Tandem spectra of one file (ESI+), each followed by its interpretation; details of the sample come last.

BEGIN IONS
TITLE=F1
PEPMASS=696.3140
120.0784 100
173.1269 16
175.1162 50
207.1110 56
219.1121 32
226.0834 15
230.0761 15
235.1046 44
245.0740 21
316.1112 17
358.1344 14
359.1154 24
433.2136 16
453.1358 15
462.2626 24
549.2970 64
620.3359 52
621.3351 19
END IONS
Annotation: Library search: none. No confident formula. Eluted at 5.0 min.

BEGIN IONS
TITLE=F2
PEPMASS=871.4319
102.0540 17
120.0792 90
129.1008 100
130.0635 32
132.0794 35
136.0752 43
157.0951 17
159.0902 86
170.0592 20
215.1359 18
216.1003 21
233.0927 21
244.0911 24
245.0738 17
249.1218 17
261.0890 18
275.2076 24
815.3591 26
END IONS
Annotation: Ion formula probably C45H59N8O10+. Confidence 0.59. Eluted at 6.0 min.
Peak formulas, by exact mass: 102.0540 C4H8NO2+; 120.0792 C8H10N+; 130.0635 C9H8N+; 132.0794 C9H10N+; 136.0752 C8H10NO+; 159.0902 C10H11N2+; 170.0592 C11H8NO+; 244.0911 C9H14N3O5+; 275.2076 C12H27N4O3+

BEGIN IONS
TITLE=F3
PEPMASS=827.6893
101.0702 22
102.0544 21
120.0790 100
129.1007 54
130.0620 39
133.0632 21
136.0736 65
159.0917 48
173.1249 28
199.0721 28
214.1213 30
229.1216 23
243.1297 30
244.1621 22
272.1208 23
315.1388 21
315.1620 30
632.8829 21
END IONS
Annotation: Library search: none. No confident formula. Low-mass fragments fit 102.0544 C4H8NO2+, 101.0702 C4H9N2O+. Eluted at 6.2 min.

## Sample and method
Species: Homo sapiens
MS platform: maXis
Study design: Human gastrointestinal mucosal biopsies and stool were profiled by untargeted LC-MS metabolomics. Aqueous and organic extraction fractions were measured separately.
Sample metadata: material: gastrointestinal mucosal biopsy or stool; method: aqueous extract, maXis
Project: Human dataset
Tags: Human, Gastrointestinal tract
Accession: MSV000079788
